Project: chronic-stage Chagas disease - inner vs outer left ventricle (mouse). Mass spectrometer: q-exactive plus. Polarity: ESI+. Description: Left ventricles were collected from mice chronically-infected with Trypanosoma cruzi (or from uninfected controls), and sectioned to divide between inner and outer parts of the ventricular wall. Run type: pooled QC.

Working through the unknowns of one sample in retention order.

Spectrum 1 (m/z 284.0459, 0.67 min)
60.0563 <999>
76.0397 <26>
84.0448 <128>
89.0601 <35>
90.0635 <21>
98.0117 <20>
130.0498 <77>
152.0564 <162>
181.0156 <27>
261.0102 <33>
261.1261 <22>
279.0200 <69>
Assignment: Low-mass fragments fit 84.0448 C4H6NO+.

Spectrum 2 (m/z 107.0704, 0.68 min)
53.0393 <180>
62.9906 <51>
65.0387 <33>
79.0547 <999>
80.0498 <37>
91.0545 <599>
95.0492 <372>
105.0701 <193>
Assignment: Tentative composition C4H11O3+. This spectrum alone may not be enough to confirm it. Much of the strong signal is not assigned to this ion.

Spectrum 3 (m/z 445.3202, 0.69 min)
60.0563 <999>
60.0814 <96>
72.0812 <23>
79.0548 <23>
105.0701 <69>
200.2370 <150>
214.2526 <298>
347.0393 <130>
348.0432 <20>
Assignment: Ranked ion formulas (unconfirmed): C30H41N2O+ 0.89; C22H45N4O3S+ 0.09. The first would be C30H40N2O as [M+H]+. If C30H41N2O+: fragments: 214.2526 C14H32N+, 200.2370 C13H30N+, 105.0701 C8H9+, 60.0814 C3H10N+.

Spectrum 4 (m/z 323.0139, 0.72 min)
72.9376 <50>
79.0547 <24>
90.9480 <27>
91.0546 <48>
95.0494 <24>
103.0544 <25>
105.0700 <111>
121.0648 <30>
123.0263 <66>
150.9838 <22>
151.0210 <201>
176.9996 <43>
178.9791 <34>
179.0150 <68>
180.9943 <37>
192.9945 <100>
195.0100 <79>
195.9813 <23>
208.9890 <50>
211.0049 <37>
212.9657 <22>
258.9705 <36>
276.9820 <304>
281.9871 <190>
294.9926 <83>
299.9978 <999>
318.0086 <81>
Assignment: Probably not a sample metabolite as such: iron adduct ion, FeC12H15N2O3S+.

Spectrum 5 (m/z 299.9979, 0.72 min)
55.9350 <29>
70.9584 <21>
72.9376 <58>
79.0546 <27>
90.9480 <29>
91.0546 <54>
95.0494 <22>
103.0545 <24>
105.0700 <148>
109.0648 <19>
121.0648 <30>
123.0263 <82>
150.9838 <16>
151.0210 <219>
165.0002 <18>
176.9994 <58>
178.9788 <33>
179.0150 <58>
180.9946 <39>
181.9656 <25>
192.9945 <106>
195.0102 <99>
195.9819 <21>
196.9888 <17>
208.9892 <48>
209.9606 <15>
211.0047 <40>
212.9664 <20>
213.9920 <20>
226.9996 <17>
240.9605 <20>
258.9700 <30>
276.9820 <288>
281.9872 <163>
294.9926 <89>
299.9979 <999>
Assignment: Probably not a sample metabolite as such: iron adduct ion, FeC10H14NO4S+.

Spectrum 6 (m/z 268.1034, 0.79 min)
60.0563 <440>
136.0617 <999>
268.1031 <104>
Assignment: Likely formula C10H13N5O4 ([M+H]+, ion C10H14N5O4+).
Possible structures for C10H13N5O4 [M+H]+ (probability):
  2-(6-aminopurin-9-yl)-5-methoxyoxolane-3,4-diol, COC1OC(n2cnc3c(N)ncnc32)C(O)C1O, p=0.12
  Adenosine, Nc1ncnc2c1ncn2C1OC(CO)C(O)C1O, p=0.07
  2-(hydroxymethyl)-5-(2-imino-1H-purin-9-yl)oxolane-3,4-diol, N=c1nc2c(c[nH]1)ncn2C1OC(CO)C(O)C1O, p=0.06
  something else, p=0.75
Assigned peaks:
  268.1031 C10H14N5O4+ (precursor)
  136.0617 C5H6N5+

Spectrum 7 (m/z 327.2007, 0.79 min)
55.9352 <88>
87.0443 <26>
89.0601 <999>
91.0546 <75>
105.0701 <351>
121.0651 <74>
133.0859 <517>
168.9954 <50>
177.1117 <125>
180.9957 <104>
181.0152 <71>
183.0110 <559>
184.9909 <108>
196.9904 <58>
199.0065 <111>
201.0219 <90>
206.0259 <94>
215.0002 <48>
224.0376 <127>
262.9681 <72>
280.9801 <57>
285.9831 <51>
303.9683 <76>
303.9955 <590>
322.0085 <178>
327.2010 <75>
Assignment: Tentative composition C14H31O8+. May be an in-source fragment.
Assigned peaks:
  327.2010 C14H31O8+ (precursor)
  121.0651 C8H9O+
  105.0701 C8H9+
  91.0546 C7H7+
  89.0601 C4H9O2+

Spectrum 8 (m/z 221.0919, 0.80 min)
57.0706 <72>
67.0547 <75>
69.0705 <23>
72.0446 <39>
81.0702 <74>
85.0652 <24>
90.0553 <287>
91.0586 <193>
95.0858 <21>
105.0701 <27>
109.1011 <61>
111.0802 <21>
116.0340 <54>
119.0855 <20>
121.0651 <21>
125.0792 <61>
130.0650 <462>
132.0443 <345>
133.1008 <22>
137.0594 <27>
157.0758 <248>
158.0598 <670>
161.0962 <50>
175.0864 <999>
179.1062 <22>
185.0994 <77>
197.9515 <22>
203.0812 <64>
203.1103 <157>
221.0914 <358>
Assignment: Tentatively Oxindolylalanine, NC(CC1C(=O)Nc2ccccc21)C(=O)O (C11H12N2O3, [M+H]+).
Possible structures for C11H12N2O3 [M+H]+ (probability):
  Oxindolylalanine, NC(CC1C(=O)Nc2ccccc21)C(=O)O, p=0.60
  O=C(O)C1CC2c3ccccc3NOC2N1, p=0.04
  2-(3-amino-2-oxo-3,4-dihydro-1H-quinolin-4-yl)acetic acid, NC1C(=O)Nc2ccccc2C1CC(=O)O, p=0.04
  O=C(O)C1CC2(O)c3ccccc3NC2N1, p=0.03
  something else, p=0.29
Assigned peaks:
  221.0914 C11H13N2O3+ (precursor)
  203.0812 C11H11N2O2+
  175.0864 C10H11N2O+
  158.0598 C10H8NO+
  157.0758 C10H9N2+
  132.0443 C8H6NO+
  130.0650 C9H8N+
  116.0340 C4H6NO3+
  109.1011 C8H13+
  90.0553 C3H8NO2+
  81.0702 C6H9+
  67.0547 C5H7+
  57.0706 C4H9+
